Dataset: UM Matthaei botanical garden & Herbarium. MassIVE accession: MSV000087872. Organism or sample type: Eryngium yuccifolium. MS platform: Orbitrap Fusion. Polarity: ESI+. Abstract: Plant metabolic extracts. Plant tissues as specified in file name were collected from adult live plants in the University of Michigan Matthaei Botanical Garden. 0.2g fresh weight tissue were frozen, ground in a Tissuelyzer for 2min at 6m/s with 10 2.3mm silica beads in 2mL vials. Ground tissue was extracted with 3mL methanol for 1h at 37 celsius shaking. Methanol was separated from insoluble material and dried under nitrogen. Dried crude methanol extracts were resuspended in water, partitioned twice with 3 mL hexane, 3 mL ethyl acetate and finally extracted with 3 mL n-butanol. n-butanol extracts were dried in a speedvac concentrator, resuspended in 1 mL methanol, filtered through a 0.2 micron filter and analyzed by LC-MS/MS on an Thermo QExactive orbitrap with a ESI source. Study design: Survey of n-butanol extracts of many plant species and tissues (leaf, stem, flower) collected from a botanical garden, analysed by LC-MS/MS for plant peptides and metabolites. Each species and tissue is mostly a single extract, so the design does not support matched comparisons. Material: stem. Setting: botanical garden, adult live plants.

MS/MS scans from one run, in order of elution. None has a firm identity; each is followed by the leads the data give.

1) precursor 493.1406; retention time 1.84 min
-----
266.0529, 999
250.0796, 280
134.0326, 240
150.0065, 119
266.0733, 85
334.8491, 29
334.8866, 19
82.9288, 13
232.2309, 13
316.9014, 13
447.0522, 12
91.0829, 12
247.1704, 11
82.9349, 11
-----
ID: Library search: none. Ranked ion formulas (unconfirmed): C21H27N4O6P2+ 0.13; C17H25N4O13+ 0.10.

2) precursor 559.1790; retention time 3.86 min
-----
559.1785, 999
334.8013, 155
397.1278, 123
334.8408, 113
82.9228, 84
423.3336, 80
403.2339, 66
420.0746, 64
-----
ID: Tentative composition C26H32NaO12+. This scan alone may not settle the call.

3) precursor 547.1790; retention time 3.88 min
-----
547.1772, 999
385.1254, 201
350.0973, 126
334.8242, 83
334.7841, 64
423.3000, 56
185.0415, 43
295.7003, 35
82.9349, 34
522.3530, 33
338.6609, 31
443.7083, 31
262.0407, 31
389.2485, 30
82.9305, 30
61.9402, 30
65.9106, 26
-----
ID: Tentative composition C25H32NaO12+.

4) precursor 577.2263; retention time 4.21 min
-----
577.2275, 999 <C27H38NaO12+ (precursor)>
415.1730, 161 <C21H28NaO7+ loss of C6H10O5>
334.8556, 70
334.8119, 38
414.1639, 33 <C21H27NaO7+•>
423.3597, 24
189.0522, 24 <C9H10NaO3+>
441.3289, 24
82.9460, 20
315.2397, 20
408.9731, 18
-----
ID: Tentative composition C27H38NaO12+.

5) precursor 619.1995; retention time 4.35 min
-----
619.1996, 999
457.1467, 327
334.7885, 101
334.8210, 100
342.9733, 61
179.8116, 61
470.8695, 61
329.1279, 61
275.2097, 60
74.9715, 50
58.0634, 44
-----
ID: Tentative composition C28H36NaO14+.

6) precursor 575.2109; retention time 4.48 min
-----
575.2122, 999 <C27H36NaO12+ (precursor)>
413.1589, 107
455.0464, 31
437.9401, 30
125.8301, 29
79.0174, 28 <C5H3O+>
63.9277, 24
-----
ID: The ion is C27H36NaO12+. This scan alone may not settle the call.
Structure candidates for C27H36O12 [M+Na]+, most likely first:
  COc1cc(C2Oc3c(OC)cc(CCCO)cc3C2CO)cc(OC)c1OC1OC(CO)C(O)C(O)C1O (22%)
  none of these (78%)

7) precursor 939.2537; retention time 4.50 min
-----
507.1476, 999
379.1002, 464 <C16H20NaO9+>
939.2497, 268 <C43H48NaO22+ (precursor)>
334.8124, 192
334.7726, 111
746.4631, 92
793.1985, 82
231.1610, 64
488.2401, 58
162.2026, 55
182.0394, 51
-----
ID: [M+Na]+ of C43H48O22; a weak lead is COc1cc(C=CC(=O)OCC2OC(OC3C(O)C(C)OC(Oc4cc(O)c5c(=O)c(OC6OC(C)C(O)C(O)C6O)c(-c6ccc(O)cc6)oc5c4)C3O)C(O)C(O)C2O)ccc1O or something close to it.
Structure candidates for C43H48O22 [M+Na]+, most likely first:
  COc1cc(C=CC(=O)OCC2OC(OC3C(O)C(C)OC(Oc4cc(O)c5c(=O)c(OC6OC(C)C(O)C(O)C6O)c(-c6ccc(O)cc6)oc5c4)C3O)C(O)C(O)C2O)ccc1O (13%)
  COc1cc(C=CC(=O)OCC2OC(OC3C(Oc4cc(O)c5c(=O)c(OC6OC(C)C(O)C(O)C6O)c(-c6ccc(O)cc6)oc5c4)OC(C)C(O)C3O)C(O)C(O)C2O)ccc1O (in silico) (3%)
  none of these (84%)

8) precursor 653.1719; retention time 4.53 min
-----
287.0551, 999 <C15H11O6+>
334.7929, 180
127.0391, 160 <C6H7O3+>
187.0600, 120 <C8H11O5+>
82.9355, 80
334.7571, 79
109.0287, 77 <C6H5O2+>
334.8519, 74
367.8053, 62
409.1130, 61 <C19H21O10+>
410.4132, 57
86.1201, 55
51.9763, 52
55.0231, 49
172.1323, 48
55.9602, 42
-----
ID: Likely formula C29H32O17 ([M+H]+, ion C29H33O17+).

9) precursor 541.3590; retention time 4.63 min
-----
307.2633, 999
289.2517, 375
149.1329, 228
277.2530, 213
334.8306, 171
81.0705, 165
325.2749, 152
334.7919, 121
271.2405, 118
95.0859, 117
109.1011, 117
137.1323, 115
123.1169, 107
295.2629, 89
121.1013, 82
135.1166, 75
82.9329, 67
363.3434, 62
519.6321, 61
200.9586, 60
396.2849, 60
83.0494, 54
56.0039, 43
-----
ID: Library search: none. No confident formula. By mass alone: 149.1329 C11H17+, 137.1323 C10H17+, 123.1169 C9H15+, 109.1011 C8H13+, 95.0859 C7H11+, 83.0494 C5H7O+, 81.0705 C6H9+.

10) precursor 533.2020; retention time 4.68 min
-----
167.0703, 999 <C9H11O3+>
175.0754, 471 <C11H11O2+>
353.1382, 373 <C21H21O5+ loss of C6H12O6>
321.1122, 285 <C20H17O4+>
341.1389, 272 <C20H21O5+ loss of C7H12O6>
193.0855, 232 <C11H13O3+>
187.0753, 180 <C12H11O2+>
199.0752, 163 <C13H11O2+>
309.1124, 156 <C19H17O4+>
191.0700, 149 <C11H11O3+>
85.0288, 123 <C4H5O2+>
289.0852, 118 <C19H13O3+>
161.0598, 85 <C10H9O2+>
107.0494, 78 <C7H7O+>
281.1168, 70 <C18H17O3+>
293.1195, 55
334.8242, 54
325.1430, 50 <C20H21O4+>
145.0492, 49 <C6H9O4+>
338.1150, 38
334.8813, 36
127.0390, 36
201.0903, 34
97.0289, 33
322.1196, 30
69.0342, 30
261.0907, 28
326.1139, 28
277.0848, 28
405.9465, 21
371.1194, 21
179.0687, 20
355.1543, 20
61.0290, 20
92.0882, 20
189.0895, 19
-----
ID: [M+H-H2O]+ of C27H34O12; a weak lead is COc1cc(C2Oc3c(OC)cc(C=CCO)cc3C2COC2OC(CO)C(O)C(O)C2O)cc(OC)c1O or something close to it.

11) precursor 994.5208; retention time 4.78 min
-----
453.3359, 999 <C30H45O3+>
435.3256, 845 <C30H43O2+>
471.3468, 801 <C30H47O4+>
141.0182, 326 <C6H5O4+>
145.0495, 310 <C6H9O4+>
417.3152, 304 <C30H41O+>
423.3260, 296 <C29H43O2+>
97.0288, 197 <C5H5O2+>
85.0289, 190 <C4H5O2+>
407.3298, 188 <C29H43O+>
405.3157, 177 <C29H41O+>
163.0600, 152 <C6H11O5+>
191.1793, 145 <C14H23+>
133.0496, 142 <C5H9O4+>
245.1534, 112 <C16H21O2+>
127.0390, 107 <C6H7O3+>
159.0288, 101 <C6H7O5+>
321.0811, 97 <C12H17O10+>
189.1638, 94 <C14H21+>
263.1612, 91
115.0392, 84 <C5H7O3+>
95.0859, 75 <C7H11+>
135.1166, 75
203.1795, 74 <C15H23+>
399.3036, 70 <C30H39+>
149.1328, 67 <C11H17+>
73.0292, 64 <C3H5O2+>
389.3185, 59
137.1326, 58 <C10H17+>
123.1171, 57 <C9H15+>
273.0599, 56 <C11H13O8+>
489.3567, 51 <C30H49O5+>
205.1953, 50 <C15H25+>
121.1014, 50
177.1638, 48 <C13H21+>
295.1017, 47 <C11H19O9+>
-----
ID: [M+NH4]+ of C47H76O21; a weak lead is Aesculioside Ia, CC1(C)CC2C3=CCC4C5(C)CCC(OC6OC(C(=O)O)C(O)C(OC7OC(CO)C(O)C7O)C6OC6OC(CO)C(O)C(O)C6O)C(C)(C)C5CCC4(C)C3(C)C(O)C(O)C2(CO)C(O)C1O or something close to it.
Structure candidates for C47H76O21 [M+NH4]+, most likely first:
  Aesculioside Ia, CC1(C)CC2C3=CCC4C5(C)CCC(OC6OC(C(=O)O)C(O)C(OC7OC(CO)C(O)C7O)C6OC6OC(CO)C(O)C(O)C6O)C(C)(C)C5CCC4(C)C3(C)C(O)C(O)C2(CO)C(O)C1O (5%)
  CC1(C)CC2C3=CCC4C5(C)CCC(OC6OC(C(=O)O)C(O)C(OC7OCC(O)C(O)C7O)C6OC6OC(CO)C(O)C(O)C6O)C(C)(C)C5CCC4(C)C3(C)C(O)C(O)C2(CO)C(O)C1O (5%)
  none of these (90%)

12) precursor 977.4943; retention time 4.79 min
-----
471.3466, 999 <C30H47O4+>
435.3256, 797 <C30H43O2+>
453.3362, 731 <C30H45O3+>
417.3152, 480 <C30H41O+>
423.3270, 363 <C29H43O2+>
141.0186, 352 <C6H5O4+>
245.1533, 265 <C16H21O2+>
145.0497, 258 <C6H9O4+>
97.0290, 235 <C5H5O2+>
191.1793, 175 <C14H23+>
159.0285, 165 <C6H7O5+>
85.0289, 160 <C4H5O2+>
263.1638, 154 <C16H23O3+>
163.0598, 149 <C6H11O5+>
207.1748, 143 <C14H23O+>
281.1895, 123 <C20H25O+>
405.3154, 122 <C29H41O+>
339.2311, 121 <C23H31O2+>
357.2440, 116 <C23H33O3+>
133.0498, 112 <C5H9O4+>
189.1635, 111 <C14H21+>
299.1999, 91 <C20H27O2+>
317.2123, 91 <C20H29O3+>
203.1795, 90 <C15H23+>
321.2198, 89
95.0858, 88 <C7H11+>
115.0392, 84 <C5H7O3+>
425.3406, 80 <C29H45O2+>
399.3049, 80 <C30H39+>
73.0291, 79 <C3H5O2+>
201.1639, 76 <C15H21+>
407.3318, 73 <C29H43O+>
187.1485, 73 <C14H19+>
273.0602, 71 <C11H13O8+>
747.7816, 69
127.0389, 67 <C6H7O3+>
-----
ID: [M+H]+ of C47H76O21; a weak lead is CC1(C)CC2C3=CCC4C5(C)CCC(OC6OC(C(=O)O)C(O)C(OC7OCC(O)C(O)C7O)C6OC6OC(CO)C(O)C(O)C6O)C(C)(C)C5CCC4(C)C3(C)C(O)C(O)C2(CO)C(O)C1O or something close to it.
Structure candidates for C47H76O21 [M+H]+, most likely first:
  Aesculioside Ia, CC1(C)CC2C3=CCC4C5(C)CCC(OC6OC(C(=O)O)C(O)C(OC7OC(CO)C(O)C7O)C6OC6OC(CO)C(O)C(O)C6O)C(C)(C)C5CCC4(C)C3(C)C(O)C(O)C2(CO)C(O)C1O (9%)
  CC1(C)CC2C3=CCC4C5(C)CCC(OC6OC(C(=O)O)C(O)C(OC7OCC(O)C(O)C7O)C6OC6OC(CO)C(O)C(O)C6O)C(C)(C)C5CCC4(C)C3(C)C(O)C(O)C2(CO)C(O)C1O (7%)
  none of these (84%)

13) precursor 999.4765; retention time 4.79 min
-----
493.1164, 999 <C17H26NaO15+>
999.4776, 395 <C47H76NaO21+ (precursor)>
343.0635, 269 <C12H16NaO10+>
299.0729, 69 <C11H16NaO8+>
529.3485, 59
269.0631, 51 <C10H14NaO7+>
173.0425, 39
281.0634, 20
747.6690, 20
393.9571, 17
712.0947, 16
810.3153, 15
185.1585, 13
76.0038, 12
-----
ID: [M+Na]+ of C47H76O21; a weak lead is Aesculioside Ia, CC1(C)CC2C3=CCC4C5(C)CCC(OC6OC(C(=O)O)C(O)C(OC7OC(CO)C(O)C7O)C6OC6OC(CO)C(O)C(O)C6O)C(C)(C)C5CCC4(C)C3(C)C(O)C(O)C2(CO)C(O)C1O or something close to it.
Structure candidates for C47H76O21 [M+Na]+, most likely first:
  Aesculioside Ia, CC1(C)CC2C3=CCC4C5(C)CCC(OC6OC(C(=O)O)C(O)C(OC7OC(CO)C(O)C7O)C6OC6OC(CO)C(O)C(O)C6O)C(C)(C)C5CCC4(C)C3(C)C(O)C(O)C2(CO)C(O)C1O (17%)
  CC1(C)CC2C3=CCC4C5(C)CCC(OC6OC(C(=O)O)C(O)C(OC7OC(CO)C(O)C7O)C6OC6OC(CO)C(O)C(O)C6O)C(C)(CO)C5CCC4(C)C3(C)CC(O)C2(CO)C(O)C1O (9%)
  CC1(C)CC2C3=CCC4C5(C)CCC(OC6OC(C(=O)O)C(O)C(OC7OCC(O)C(O)C7O)C6OC6OC(CO)C(O)C(O)C6O)C(C)(C)C5CCC4(C)C3(C)C(O)C(O)C2(CO)C(O)C1O (4%)
  none of these (70%)

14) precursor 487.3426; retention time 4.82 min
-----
487.3427, 999 <C30H47O5+ (precursor)>
451.3205, 650 <C30H43O3+ loss of 2 H2O>
469.3301, 485 <C30H45O4+ loss of H2O>
433.3079, 411
191.1796, 351 <C14H23+>
203.1799, 342 <C15H23+>
189.1637, 204 <C14H21+>
135.1172, 185
95.0861, 179 <C7H11+>
123.1173, 176 <C9H15+>
243.1385, 172 <C16H19O2+>
149.1327, 158 <C11H17+>
405.3154, 156 <C29H41O+ loss of CH6O4>
421.3123, 145 <C29H41O2+ loss of CH6O3>
423.3250, 134 <C29H43O2+ loss of CH2O2 + H2O>
261.1479, 133 <C16H21O3+>
107.0857, 128 <C8H11+>
217.1933, 128
147.1171, 125 <C11H15+>
201.1637, 125 <C15H21+>
121.1011, 124
233.1540, 123 <C15H21O2+>
119.0857, 117 <C9H11+>
387.3041, 107 <C29H39+ loss of CH8O5>
165.0909, 103 <C10H13O2+>
81.0705, 103 <C6H9+>
217.1221, 102 <C14H17O2+>
297.1849, 101 <C20H25O2+ loss of C10H22O3>
109.1016, 100 <C8H13+>
145.1003, 91
215.1429, 91 <C15H19O+>
163.1482, 90 <C12H19+>
197.1323, 87 <C15H17+>
175.1478, 84 <C13H19+>
215.1785, 84 <C16H23+>
201.1275, 83 <C14H17O+>
-----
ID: Likely formula C30H46O5 ([M+H]+, ion C30H47O5+).

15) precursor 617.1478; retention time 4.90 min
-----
331.0995, 999 <C12H20NaO9+>
617.1459, 899 <C27H30NaO15+ (precursor)>
203.0538, 116 <C6H12NaO6+>
437.3390, 95
419.3294, 61
191.1793, 50 <C14H23+>
189.1628, 36
599.3907, 35
151.0364, 34
455.3532, 29
121.1008, 28
463.7137, 26
375.6751, 26
363.6703, 24
156.0890, 24
-----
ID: Likely kaempferol-3-O-rutinoside, CC1OC(OCC2OC(Oc3c(-c4ccc(O)cc4)oc4cc(O)cc(O)c4c3=O)C(O)C(O)C2O)C(O)C(O)C1O or a close isomer (C27H30O15, [M+Na]+).
Structure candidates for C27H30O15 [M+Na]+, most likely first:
  kaempferol-3-O-rutinoside, CC1OC(OCC2OC(Oc3c(-c4ccc(O)cc4)oc4cc(O)cc(O)c4c3=O)C(O)C(O)C2O)C(O)C(O)C1O (21%)
  Datiscetin-3-O-rutinoside, CC1OC(OCC2OC(Oc3c(-c4ccccc4O)oc4cc(O)cc(O)c4c3=O)C(O)C(O)C2O)C(O)C(O)C1O (6%)
  none of these (73%)

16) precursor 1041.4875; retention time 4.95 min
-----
493.1161, 999 <C17H26NaO15+>
1041.4897, 334 <C49H78NaO22+ (precursor)>
343.0630, 331 <C12H16NaO10+>
299.0737, 98 <C11H16NaO8+>
571.3622, 65
269.0614, 59
496.7459, 45
881.3677, 41
845.3036, 36
96.9866, 29
182.2281, 29
-----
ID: Tentative composition C49H78NaO22+.
